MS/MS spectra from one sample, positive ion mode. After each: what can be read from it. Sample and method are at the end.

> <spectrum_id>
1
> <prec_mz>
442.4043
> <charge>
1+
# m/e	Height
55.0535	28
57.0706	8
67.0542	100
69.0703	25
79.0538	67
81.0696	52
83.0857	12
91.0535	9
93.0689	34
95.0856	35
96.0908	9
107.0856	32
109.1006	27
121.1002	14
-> Ion formula probably C30H52NO+. RT = 10.2 min.
Annotated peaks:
55.0535 C4H7+
57.0706 C4H9+
67.0542 C5H7+
69.0703 C5H9+
79.0538 C6H7+
81.0696 C6H9+
83.0857 C6H11+
91.0535 C7H7+
93.0689 C7H9+
95.0856 C7H11+
107.0856 C8H11+
109.1006 C8H13+
121.1002 C9H13+

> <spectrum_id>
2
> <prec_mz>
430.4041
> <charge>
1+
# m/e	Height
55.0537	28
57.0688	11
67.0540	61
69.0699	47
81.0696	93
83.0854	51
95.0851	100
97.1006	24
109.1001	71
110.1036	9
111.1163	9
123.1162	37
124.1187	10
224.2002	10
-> Ion formula probably C29H52NO+. RT = 10.3 min.
Annotated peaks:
55.0537 C4H7+
67.0540 C5H7+
69.0699 C5H9+
81.0696 C6H9+
83.0854 C6H11+
95.0851 C7H11+
97.1006 C7H13+
111.1163 C8H15+
123.1162 C9H15+
224.2002 C14H26NO+

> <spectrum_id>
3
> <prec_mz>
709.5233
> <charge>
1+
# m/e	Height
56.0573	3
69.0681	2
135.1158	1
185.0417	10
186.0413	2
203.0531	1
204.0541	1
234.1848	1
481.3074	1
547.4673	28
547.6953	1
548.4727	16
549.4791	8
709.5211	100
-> Ion formula probably C39H74NaO9+. RT = 10.7 min.
Possible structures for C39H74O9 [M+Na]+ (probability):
CCCCCCCCCCCCCCC(O)C(=O)C(COC1OC(CO)C(O)C(O)C1O)C(O)C=CCCCCCCCCC(C)CC (0.06)
CCC(C)CCCCCCCCCC=CC(O)C(COC1OC(CO)C(O)C(O)C1O)C(=O)C(O)CCCCCCCCCC(C)CC (0.04)
other (0.90)
Annotated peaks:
185.0417 C6H10NaO5+
203.0531 C6H12NaO6+
547.4673 C33H64NaO4+
709.5211 precursor

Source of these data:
Sample origin: Tunicata
Mass spectrometer: 6545 Q-TOF LC/MS
Study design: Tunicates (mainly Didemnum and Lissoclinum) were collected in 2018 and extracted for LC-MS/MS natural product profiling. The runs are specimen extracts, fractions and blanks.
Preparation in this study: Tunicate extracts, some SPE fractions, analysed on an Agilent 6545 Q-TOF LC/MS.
Material: tunicate
Method: Agilent 6545 Q-TOF LC/MS
Title: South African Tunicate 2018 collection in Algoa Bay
